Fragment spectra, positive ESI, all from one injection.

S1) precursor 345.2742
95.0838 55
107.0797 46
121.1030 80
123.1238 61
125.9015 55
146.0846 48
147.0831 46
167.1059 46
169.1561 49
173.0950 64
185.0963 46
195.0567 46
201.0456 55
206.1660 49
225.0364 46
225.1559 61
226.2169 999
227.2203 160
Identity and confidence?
Tentatively CCCCCCCCCCCC(=O)NCCN(CCO)CC(=O)O or a related isomer (C18H36N2O4, [M+H]+). This scan alone may not settle the call. (p = 0.53). Elutes at 4.6 min.
Peak formulas, by exact mass: 226.2169 C14H28NO+ (loss of C4H9NO3) | 185.0963 C13H13O+ (loss of C5H24N2O3) | 167.1059 C10H15O2+ (loss of C8H22N2O2)
Ranked candidates for C18H36N2O4 [M+H]+: 53% CCCCCCCCCCCC(=O)NCCN(CCO)CC(=O)O | 47% not listed

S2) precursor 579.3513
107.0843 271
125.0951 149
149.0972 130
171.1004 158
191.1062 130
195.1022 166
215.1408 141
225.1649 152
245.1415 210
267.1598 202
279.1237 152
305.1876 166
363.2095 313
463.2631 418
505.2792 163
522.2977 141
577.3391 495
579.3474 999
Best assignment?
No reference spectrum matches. Formula: undetermined. Elutes at 4.8 min.

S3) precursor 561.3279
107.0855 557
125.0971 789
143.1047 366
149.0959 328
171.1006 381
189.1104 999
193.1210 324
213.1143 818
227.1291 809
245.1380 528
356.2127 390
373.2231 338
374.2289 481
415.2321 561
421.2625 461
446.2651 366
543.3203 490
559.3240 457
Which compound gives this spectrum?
Ion formula probably C28H49O11+. This scan alone may not settle the call. Elutes at 5.0 min.

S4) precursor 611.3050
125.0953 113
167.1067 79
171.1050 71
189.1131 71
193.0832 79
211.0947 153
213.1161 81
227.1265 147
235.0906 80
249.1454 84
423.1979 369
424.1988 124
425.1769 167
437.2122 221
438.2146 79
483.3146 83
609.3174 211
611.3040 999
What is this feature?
Ion formula probably C29H48NaO12+. Elutes at 5.1 min.
Peak formulas, by exact mass: 611.3040 precursor | 437.2122 C21H34NaO8+ (loss of C8H14O4) | 425.1769 C19H30NaO9+ (loss of C10H18O3) | 423.1979 C20H32NaO8+ (loss of C9H16O4) | 249.1454 C13H22NaO3+ | 211.0947 C9H16NaO4+ | 193.0832 C9H14NaO3+ | 189.1131 C9H17O4+ | 167.1067 C10H15O2+ | 125.0953 C8H13O+

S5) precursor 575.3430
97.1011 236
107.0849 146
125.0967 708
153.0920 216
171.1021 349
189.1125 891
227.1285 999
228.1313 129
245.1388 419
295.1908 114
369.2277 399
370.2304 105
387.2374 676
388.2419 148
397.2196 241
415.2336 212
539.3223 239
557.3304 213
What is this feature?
Ion formula probably C29H51O11+. Elutes at 5.1 min.
Peak formulas, by exact mass: 557.3304 C29H49O10+ (loss of H2O) | 539.3223 C29H47O9+ (loss of 2 H2O) | 415.2336 C21H35O8+ (loss of C8H16O3) | 387.2374 C20H35O7+ (loss of C9H16O4) | 369.2277 C20H33O6+ | 295.1908 C17H27O4+ | 245.1388 C12H21O5+ | 227.1285 C12H19O4+ | 189.1125 C9H17O4+ | 171.1021 C9H15O3+ | 153.0920 C9H13O2+ | 125.0967 C8H13O+ | 107.0849 C8H11+ | 97.1011 C7H13+

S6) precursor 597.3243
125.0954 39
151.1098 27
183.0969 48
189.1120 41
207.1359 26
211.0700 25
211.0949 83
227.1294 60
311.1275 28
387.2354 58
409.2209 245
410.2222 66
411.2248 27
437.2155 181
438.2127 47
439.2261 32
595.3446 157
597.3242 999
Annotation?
Ion formula probably C29H50NaO11+. Elutes at 5.1 min.
Peak formulas, by exact mass: 597.3242 precursor | 437.2155 C21H34NaO8+ (loss of C8H16O3) | 211.0949 C9H16NaO4+ | 207.1359 C11H20NaO2+ | 189.1120 C9H17O4+ | 151.1098 C8H16NaO+ | 125.0954 C8H13O+

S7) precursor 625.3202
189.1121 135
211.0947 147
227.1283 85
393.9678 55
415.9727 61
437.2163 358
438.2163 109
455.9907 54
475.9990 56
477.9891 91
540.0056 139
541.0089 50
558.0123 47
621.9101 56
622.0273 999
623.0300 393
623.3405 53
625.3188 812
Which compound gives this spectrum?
Ion formula probably C30H50NaO12+. This scan alone may not settle the call. Some main peaks are unassigned, so the spectrum may be mixed. Elutes at 5.2 min.

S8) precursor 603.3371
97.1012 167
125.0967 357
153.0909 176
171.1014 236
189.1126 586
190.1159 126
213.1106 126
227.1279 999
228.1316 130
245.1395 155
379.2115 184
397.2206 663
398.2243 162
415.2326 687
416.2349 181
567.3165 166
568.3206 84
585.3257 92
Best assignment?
Ion formula probably C30H51O12+. Elutes at 5.3 min.
Peak formulas, by exact mass: 585.3257 C30H49O11+ (loss of H2O) | 567.3165 C30H47O10+ (loss of 2 H2O) | 415.2326 C21H35O8+ (loss of C9H16O4) | 397.2206 C21H33O7+ | 379.2115 C21H31O6+ | 245.1395 C12H21O5+ | 227.1279 C12H19O4+ | 189.1126 C9H17O4+ | 171.1014 C9H15O3+ | 153.0909 C9H13O2+ | 125.0967 C8H13O+ | 97.1012 C7H13+

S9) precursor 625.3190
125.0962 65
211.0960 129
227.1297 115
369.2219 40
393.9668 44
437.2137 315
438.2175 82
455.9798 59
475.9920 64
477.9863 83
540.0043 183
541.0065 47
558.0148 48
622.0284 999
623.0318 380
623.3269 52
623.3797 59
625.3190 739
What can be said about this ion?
Composition C30H50NaO12+; not identified further. Another ion of the same compound would help confirm this. Some main peaks are unassigned, so the spectrum may be mixed. Elutes at 5.3 min.

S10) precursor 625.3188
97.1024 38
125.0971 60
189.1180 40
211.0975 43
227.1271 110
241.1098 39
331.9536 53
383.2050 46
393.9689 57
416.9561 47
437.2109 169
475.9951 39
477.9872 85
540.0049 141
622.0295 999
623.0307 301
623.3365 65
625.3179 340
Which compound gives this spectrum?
Ion formula probably C30H50NaO12+. This scan alone may not settle the call. Some main peaks are unassigned, so the spectrum may be mixed. Elutes at 5.4 min.

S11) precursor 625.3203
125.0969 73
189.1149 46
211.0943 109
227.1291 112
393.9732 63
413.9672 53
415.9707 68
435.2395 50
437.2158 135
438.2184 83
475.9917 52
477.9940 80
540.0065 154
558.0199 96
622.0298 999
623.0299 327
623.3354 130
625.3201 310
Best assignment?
Ion formula probably C30H50NaO12+. This scan alone may not settle the call. Some main peaks are unassigned, so the spectrum may be mixed. Elutes at 5.4 min.

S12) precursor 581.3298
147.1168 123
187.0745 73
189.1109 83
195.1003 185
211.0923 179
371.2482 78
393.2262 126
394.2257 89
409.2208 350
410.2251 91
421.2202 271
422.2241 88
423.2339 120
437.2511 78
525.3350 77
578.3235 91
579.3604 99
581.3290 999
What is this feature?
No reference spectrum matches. Formula: undetermined. Small ions: 147.1168 C11H15+. Elutes at 5.5 min.

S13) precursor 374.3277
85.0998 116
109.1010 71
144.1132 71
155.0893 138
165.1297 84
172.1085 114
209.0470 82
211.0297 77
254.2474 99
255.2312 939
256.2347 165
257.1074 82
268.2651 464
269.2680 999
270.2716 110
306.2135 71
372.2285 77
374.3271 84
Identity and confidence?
Ion formula probably C21H44NO4+. Elutes at 5.5 min.

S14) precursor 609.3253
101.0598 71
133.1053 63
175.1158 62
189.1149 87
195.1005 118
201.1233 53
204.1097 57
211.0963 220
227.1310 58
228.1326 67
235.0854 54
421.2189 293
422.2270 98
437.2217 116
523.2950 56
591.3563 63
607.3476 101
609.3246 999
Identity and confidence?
Ion formula probably C30H50NaO11+. Elutes at 5.6 min.
Peak formulas, by exact mass: 609.3246 precursor | 422.2270 C21H35NaO7+• | 421.2189 C21H34NaO7+ (loss of C9H16O4) | 211.0963 C11H15O4+ | 101.0598 C5H9O2+

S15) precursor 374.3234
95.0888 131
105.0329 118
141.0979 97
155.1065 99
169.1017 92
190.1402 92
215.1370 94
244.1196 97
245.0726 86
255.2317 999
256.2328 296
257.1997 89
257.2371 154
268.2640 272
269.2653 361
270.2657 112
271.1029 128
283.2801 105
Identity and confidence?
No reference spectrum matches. Formula: undetermined. Small ions: 169.1017 C13H13+. Elutes at 5.6 min.

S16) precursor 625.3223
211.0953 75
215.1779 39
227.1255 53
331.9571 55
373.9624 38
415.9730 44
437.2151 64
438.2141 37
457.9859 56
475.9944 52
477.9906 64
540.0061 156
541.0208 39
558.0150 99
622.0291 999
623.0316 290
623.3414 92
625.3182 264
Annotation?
Ion formula probably C30H50NaO12+. This scan alone may not settle the call. Some main peaks are unassigned, so the spectrum may be mixed. Elutes at 5.7 min.

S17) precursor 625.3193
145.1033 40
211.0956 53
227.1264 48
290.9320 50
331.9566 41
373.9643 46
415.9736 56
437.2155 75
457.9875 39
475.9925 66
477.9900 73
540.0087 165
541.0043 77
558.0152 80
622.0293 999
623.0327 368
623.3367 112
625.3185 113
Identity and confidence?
Ion formula probably C30H50NaO12+. This scan alone may not settle the call. Some main peaks are unassigned, so the spectrum may be mixed. Elutes at 5.7 min.

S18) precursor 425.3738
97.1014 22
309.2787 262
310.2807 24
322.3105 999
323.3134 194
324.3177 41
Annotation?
Tentatively CCCCCCCCC=CCCCCCCCC(=O)NCCC[N+](C)(C)CC(=O)[O-] or a related isomer (C25H48N2O3, [M+H]+). (p = 0.67). Elutes at 6.3 min.
Peak formulas, by exact mass: 322.3105 C21H40NO+ (loss of C4H9NO2) | 309.2787 C20H37O2+ (loss of C5H12N2O)
Ranked candidates for C25H48N2O3 [M+H]+: 67% CCCCCCCCC=CCCCCCCCC(=O)NCCC[N+](C)(C)CC(=O)[O-] | 33% not listed

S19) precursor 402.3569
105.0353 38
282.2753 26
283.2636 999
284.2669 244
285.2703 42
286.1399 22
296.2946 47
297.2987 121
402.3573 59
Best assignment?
Ion formula probably C23H48NO4+. This scan alone may not settle the call. (p = 0.68). Elutes at 6.4 min.
Peak formulas, by exact mass: 402.3573 precursor | 296.2946 C19H38NO+ (loss of C4H10O3)

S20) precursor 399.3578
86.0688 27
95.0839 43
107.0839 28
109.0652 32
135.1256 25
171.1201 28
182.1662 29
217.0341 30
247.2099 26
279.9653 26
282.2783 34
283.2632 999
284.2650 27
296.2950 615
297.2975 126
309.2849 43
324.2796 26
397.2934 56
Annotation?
Likely formula C23H46N2O3 ([M+H]+, ion C23H47N2O3+). This scan alone may not settle the call. (p = 0.82). Elutes at 6.4 min.
Peak formulas, by exact mass: 296.2950 C19H38NO+ (loss of C4H9NO2)
Ranked candidates for C23H46N2O3 [M+H]+: 37% pendecamaine, CCCCCCCCCCCCCCCC(=O)NCCC[N+](C)(C)CC(=O)[O-] | 63% not listed

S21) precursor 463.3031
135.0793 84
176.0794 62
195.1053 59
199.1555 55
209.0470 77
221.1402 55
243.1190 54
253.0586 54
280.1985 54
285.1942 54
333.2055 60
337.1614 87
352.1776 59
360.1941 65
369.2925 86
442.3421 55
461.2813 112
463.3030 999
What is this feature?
Ion formula probably C25H44NaO6+. Another ion of the same compound would help confirm this. Elutes at 6.4 min.

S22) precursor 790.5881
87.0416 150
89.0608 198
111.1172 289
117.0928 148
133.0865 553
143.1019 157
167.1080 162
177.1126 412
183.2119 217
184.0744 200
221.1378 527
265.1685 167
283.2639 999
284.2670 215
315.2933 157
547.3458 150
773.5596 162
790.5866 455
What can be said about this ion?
Ion formula probably C39H84NO14+. This scan alone may not settle the call. (p = 0.67). Elutes at 6.5 min.
Peak formulas, by exact mass: 790.5866 precursor | 773.5596 C39H81O14+ (loss of NH3) | 315.2933 C22H37N+• | 265.1685 C15H23NO3+• | 221.1378 C10H21O5+ | 183.2119 C13H27+ | 177.1126 C8H17O4+ | 133.0865 C6H13O3+ | 111.1172 C8H15+ | 89.0608 C4H9O2+
Ranked candidates for C39H80O14 [M+NH4]+: 27% CCCCCCCCCCCCCOCCOCCOCCOCCOCCOCCOCCOCCOCCOCCOCCOCCOCCO | 73% not listed

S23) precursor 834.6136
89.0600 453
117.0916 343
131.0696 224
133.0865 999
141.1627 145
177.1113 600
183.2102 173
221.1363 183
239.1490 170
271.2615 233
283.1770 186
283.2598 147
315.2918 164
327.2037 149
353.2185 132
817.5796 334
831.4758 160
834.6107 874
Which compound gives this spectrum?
Ion formula probably C41H88NO15+. (p = 0.58). Elutes at 6.6 min.
Peak formulas, by exact mass: 834.6107 precursor | 353.2185 C16H33O8+ | 327.2037 C17H29NO5+• | 315.2918 C22H37N+• | 283.1770 C12H27O7+ | 271.2615 C17H35O2+ | 239.1490 C10H23O6+ | 183.2102 C13H27+ | 177.1113 C8H17O4+ | 133.0865 C6H13O3+ | 131.0696 C6H11O3+ | 117.0916 C6H13O2+ | 89.0600 C4H9O2+
Ranked candidates for C41H84O15 [M+NH4]+: 22% CCCCCCCCCCCCCOCCOCCOCCOCCOCCOCCOCCOCCOCCOCCOCCOCCOCCOCCO | 78% not listed

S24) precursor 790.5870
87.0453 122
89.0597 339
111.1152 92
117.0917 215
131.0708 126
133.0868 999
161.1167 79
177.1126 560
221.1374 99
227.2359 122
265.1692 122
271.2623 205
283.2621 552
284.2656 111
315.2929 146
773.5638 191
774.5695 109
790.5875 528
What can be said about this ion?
Tentatively CCCCCCCCCCCCCOCCOCCOCCOCCOCCOCCOCCOCCOCCOCCOCCOCCOCCO or a related isomer (C39H80O14, [M+NH4]+). Class: Organooxygen compounds. (p = 0.51). Elutes at 6.6 min.
Peak formulas, by exact mass: 790.5875 precursor | 773.5638 C39H81O14+ (loss of NH3) | 315.2929 C22H37N+• | 271.2623 C17H35O2+ | 227.2359 C15H31O+ | 221.1374 C10H21O5+ | 177.1126 C8H17O4+ | 161.1167 C8H17O3+ | 133.0868 C6H13O3+ | 131.0708 C6H11O3+ | 117.0917 C6H13O2+ | 89.0597 C4H9O2+
Ranked candidates for C39H80O14 [M+NH4]+: 41% CCCCCCCCCCCCCOCCOCCOCCOCCOCCOCCOCCOCCOCCOCCOCCOCCOCCO | 5% CC(C)CCCCCCCCCCOCCOCCOCCOCCOCCOCCOCCOCCOCCOCCOCCOCCOCCO | 54% not listed

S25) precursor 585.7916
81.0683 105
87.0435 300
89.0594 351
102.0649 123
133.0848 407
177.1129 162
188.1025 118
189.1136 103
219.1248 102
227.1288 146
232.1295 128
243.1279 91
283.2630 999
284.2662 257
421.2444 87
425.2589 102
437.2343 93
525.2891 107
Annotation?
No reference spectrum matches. Formula: undetermined. Small ions: 89.0594 C4H9O2+, 87.0435 C4H7O2+. Elutes at 6.7 min.

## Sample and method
Sample origin: Homo sapiens
Mass spectrometer: maXis
Time: lab visit
Method: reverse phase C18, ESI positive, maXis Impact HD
Clinical group: transplant recipients, chronic illness
Material: hand skin swab
Treatment: immunosuppressant therapy after organ transplant
Extract: methanol 100%
Side: Left
Data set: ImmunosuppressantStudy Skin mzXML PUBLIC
